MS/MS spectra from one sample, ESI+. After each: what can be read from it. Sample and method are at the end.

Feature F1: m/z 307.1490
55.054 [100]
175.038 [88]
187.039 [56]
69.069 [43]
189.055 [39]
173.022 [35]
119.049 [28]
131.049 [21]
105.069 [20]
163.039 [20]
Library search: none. No confident formula. By mass alone: 105.069 C8H9+, 69.069 C5H9+, 55.054 C4H7+. Eluted at 408 s.

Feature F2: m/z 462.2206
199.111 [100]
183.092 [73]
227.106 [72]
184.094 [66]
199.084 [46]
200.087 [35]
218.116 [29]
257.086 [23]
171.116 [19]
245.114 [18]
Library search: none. No confident formula. By mass alone: 171.116 C13H15+. Eluted at 402 s.

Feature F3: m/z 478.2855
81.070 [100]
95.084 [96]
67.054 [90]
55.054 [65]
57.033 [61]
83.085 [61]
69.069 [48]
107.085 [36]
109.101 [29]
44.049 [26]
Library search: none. No confident formula. By mass alone: 109.101 C8H13+, 107.085 C8H11+, 83.085 C6H11+, 81.070 C6H9+, 69.069 C5H9+, 67.054 C5H7+, 57.033 C3H5O+, 55.054 C4H7+, 44.049 C2H6N+. Eluted at 405 s.

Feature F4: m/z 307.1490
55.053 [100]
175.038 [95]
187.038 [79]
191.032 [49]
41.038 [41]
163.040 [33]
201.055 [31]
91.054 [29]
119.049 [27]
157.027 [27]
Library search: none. No confident formula. By mass alone: 91.054 C7H7+, 55.053 C4H7+, 41.038 C3H5+. Eluted at 409 s.

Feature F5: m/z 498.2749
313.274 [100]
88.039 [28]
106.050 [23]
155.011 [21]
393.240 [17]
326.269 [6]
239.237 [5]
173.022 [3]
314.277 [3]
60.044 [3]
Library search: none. No confident formula. By mass alone: 106.050 C3H8NO3+, 88.039 C3H6NO2+. Eluted at 404 s.

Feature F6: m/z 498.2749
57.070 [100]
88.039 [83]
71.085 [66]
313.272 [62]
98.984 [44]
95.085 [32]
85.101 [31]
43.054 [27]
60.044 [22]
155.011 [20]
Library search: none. No confident formula. By mass alone: 95.085 C7H11+, 88.039 C3H6NO2+, 85.101 C6H13+, 71.085 C5H11+, 60.044 C2H6NO+, 57.070 C4H9+, 43.054 C3H7+. Eluted at 404 s.

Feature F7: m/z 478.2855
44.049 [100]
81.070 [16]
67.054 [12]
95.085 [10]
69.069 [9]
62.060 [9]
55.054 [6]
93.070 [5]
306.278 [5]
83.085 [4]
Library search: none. No confident formula. By mass alone: 95.085 C7H11+, 81.070 C6H9+, 69.069 C5H9+, 67.054 C5H7+, 62.060 C2H8NO+, 55.054 C4H7+, 44.049 C2H6N+. Eluted at 409 s.

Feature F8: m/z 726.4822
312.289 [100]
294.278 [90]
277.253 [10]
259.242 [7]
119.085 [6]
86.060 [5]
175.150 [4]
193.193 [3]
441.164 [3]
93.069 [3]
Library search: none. No confident formula. By mass alone: 119.085 C9H11+, 86.060 C4H8NO+. Eluted at 407 s.

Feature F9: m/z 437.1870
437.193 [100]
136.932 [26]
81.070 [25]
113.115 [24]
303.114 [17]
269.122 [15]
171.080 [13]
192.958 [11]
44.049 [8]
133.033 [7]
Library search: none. No confident formula. By mass alone: 81.070 C6H9+, 44.049 C2H6N+. Eluted at 405 s.

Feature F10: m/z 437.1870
437.190 [100] C25H29N2O3S+ (precursor)
303.114 [43]
159.057 [12]
136.988 [12]
183.115 [10]
188.234 [9]
231.101 [7] C14H15O3+
322.216 [4] C22H28NO+ loss of C3HNO2S
208.038 [4]
[M+H]+ of C25H28N2O3S; best candidate, uncertain: CC(C)CN(Cc1c(O)ccc2c(=O)c(-c3nc4ccccc4s3)coc12)CC(C)C. A better scan would help confirm this. (p = 0.52). Eluted at 406 s.
Candidates for C25H28N2O3S [M+H]+, with the chance of each: CC(C)CN(Cc1c(O)ccc2c(=O)c(-c3nc4ccccc4s3)coc12)CC(C)C: 0.52 | not listed: 0.48

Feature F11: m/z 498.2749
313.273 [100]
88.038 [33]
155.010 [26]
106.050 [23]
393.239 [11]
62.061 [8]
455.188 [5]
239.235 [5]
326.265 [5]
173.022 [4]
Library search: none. No confident formula. By mass alone: 106.050 C3H8NO3+, 88.038 C3H6NO2+, 62.061 C2H8NO+. Eluted at 410 s.

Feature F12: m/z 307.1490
55.054 [100] C4H7+
187.039 [54]
175.039 [53]
69.069 [49] C5H9+
189.054 [31]
201.054 [27]
173.022 [25]
171.044 [24]
191.033 [21]
119.085 [18] C9H11+ loss of C6H13NaO5
Tentative composition C15H24NaO5+. This spectrum alone may not be enough to confirm it. (p = 0.52). Eluted at 407 s.

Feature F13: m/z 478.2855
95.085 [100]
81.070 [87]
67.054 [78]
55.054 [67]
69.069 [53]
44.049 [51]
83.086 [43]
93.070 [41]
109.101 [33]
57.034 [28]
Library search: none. No confident formula. By mass alone: 109.101 C8H13+, 95.085 C7H11+, 93.070 C7H9+, 83.086 C6H11+, 81.070 C6H9+, 69.069 C5H9+, 67.054 C5H7+, 57.034 C3H5O+, 55.054 C4H7+, 44.049 C2H6N+. Eluted at 402 s.

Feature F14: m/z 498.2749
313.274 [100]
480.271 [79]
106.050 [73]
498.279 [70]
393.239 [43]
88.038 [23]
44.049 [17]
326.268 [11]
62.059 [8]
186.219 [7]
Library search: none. No confident formula. By mass alone: 106.050 C3H8NO3+, 88.038 C3H6NO2+, 44.049 C2H6N+. Eluted at 409 s.

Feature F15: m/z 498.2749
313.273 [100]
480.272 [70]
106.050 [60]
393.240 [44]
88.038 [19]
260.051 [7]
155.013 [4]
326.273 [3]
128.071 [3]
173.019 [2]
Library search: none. No confident formula. By mass alone: 106.050 C3H8NO3+, 88.038 C3H6NO2+. Eluted at 408 s.

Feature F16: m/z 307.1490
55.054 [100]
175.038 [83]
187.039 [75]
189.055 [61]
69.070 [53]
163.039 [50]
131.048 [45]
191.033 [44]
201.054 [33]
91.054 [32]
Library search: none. No confident formula. By mass alone: 91.054 C7H7+, 69.070 C5H9+, 55.054 C4H7+. Eluted at 401 s.

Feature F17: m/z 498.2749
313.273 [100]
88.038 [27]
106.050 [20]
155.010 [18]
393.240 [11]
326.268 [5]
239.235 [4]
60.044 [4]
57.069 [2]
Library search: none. No confident formula. By mass alone: 106.050 C3H8NO3+, 88.038 C3H6NO2+. Eluted at 406 s.

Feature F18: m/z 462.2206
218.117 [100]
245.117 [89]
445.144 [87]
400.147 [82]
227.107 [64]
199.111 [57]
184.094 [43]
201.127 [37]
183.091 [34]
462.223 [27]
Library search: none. No confident formula. Eluted at 401 s.

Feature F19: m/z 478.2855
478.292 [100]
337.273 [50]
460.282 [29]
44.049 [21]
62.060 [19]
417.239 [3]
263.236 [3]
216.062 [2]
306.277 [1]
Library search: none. No confident formula. By mass alone: 62.060 C2H8NO+, 44.049 C2H6N+. Eluted at 409 s.

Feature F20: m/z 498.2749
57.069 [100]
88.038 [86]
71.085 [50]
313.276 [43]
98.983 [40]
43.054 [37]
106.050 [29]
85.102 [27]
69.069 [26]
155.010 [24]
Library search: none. No confident formula. By mass alone: 106.050 C3H8NO3+, 88.038 C3H6NO2+, 71.085 C5H11+, 57.069 C4H9+, 43.054 C3H7+. Eluted at 409 s.

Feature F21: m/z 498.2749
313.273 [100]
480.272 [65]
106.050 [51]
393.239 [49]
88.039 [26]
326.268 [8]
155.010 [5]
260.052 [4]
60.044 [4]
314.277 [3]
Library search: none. No confident formula. By mass alone: 106.050 C3H8NO3+, 88.039 C3H6NO2+. Eluted at 404 s.

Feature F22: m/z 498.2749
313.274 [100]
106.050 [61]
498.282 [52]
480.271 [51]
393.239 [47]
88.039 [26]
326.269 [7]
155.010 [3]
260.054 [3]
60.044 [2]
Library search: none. No confident formula. By mass alone: 106.050 C3H8NO3+, 88.039 C3H6NO2+. Eluted at 402 s.

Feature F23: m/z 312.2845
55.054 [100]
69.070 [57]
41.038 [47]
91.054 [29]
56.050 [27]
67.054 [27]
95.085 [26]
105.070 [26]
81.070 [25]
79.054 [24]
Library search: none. No confident formula. By mass alone: 105.070 C8H9+, 95.085 C7H11+, 91.054 C7H7+, 81.070 C6H9+, 79.054 C6H7+, 69.070 C5H9+, 67.054 C5H7+, 56.050 C3H6N+, 55.054 C4H7+, 41.038 C3H5+. Eluted at 407 s.

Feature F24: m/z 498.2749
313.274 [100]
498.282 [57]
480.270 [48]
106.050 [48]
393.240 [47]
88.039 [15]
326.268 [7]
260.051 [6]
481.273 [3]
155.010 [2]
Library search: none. No confident formula. By mass alone: 106.050 C3H8NO3+, 88.039 C3H6NO2+. Eluted at 405 s.

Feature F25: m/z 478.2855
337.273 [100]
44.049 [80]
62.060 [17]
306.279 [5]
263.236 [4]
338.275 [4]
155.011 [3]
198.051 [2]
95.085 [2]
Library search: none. No confident formula. By mass alone: 62.060 C2H8NO+, 44.049 C2H6N+. Eluted at 409 s.

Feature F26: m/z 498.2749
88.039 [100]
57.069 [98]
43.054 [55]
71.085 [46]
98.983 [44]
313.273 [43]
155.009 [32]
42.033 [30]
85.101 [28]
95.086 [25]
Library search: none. No confident formula. By mass alone: 95.086 C7H11+, 88.039 C3H6NO2+, 85.101 C6H13+, 71.085 C5H11+, 57.069 C4H9+, 43.054 C3H7+, 42.033 C2H4N+. Eluted at 410 s.

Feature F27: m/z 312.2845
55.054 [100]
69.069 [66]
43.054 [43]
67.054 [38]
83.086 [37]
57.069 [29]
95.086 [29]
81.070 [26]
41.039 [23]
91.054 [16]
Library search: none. No confident formula. By mass alone: 95.086 C7H11+, 91.054 C7H7+, 83.086 C6H11+, 81.070 C6H9+, 69.069 C5H9+, 67.054 C5H7+, 57.069 C4H9+, 55.054 C4H7+, 43.054 C3H7+, 41.039 C3H5+. Eluted at 408 s.

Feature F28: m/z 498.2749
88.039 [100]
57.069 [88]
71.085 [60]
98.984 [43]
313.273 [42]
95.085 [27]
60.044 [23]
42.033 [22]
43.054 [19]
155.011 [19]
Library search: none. No confident formula. By mass alone: 95.085 C7H11+, 88.039 C3H6NO2+, 71.085 C5H11+, 60.044 C2H6NO+, 57.069 C4H9+, 43.054 C3H7+, 42.033 C2H4N+. Eluted at 406 s.

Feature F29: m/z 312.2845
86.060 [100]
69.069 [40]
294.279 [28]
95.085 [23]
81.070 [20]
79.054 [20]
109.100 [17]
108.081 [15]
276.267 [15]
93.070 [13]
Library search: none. No confident formula. By mass alone: 109.100 C8H13+, 108.081 C7H10N+, 95.085 C7H11+, 93.070 C7H9+, 86.060 C4H8NO+, 81.070 C6H9+, 79.054 C6H7+, 69.069 C5H9+. Eluted at 408 s.

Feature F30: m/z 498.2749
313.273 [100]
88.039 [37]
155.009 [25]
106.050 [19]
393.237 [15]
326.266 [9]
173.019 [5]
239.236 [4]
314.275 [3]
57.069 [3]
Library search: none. No confident formula. By mass alone: 106.050 C3H8NO3+, 88.039 C3H6NO2+. Eluted at 408 s.

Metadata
Organism: Penicillium atrosanguineum
Instrument: 6545 Q-TOF LC/MS
Study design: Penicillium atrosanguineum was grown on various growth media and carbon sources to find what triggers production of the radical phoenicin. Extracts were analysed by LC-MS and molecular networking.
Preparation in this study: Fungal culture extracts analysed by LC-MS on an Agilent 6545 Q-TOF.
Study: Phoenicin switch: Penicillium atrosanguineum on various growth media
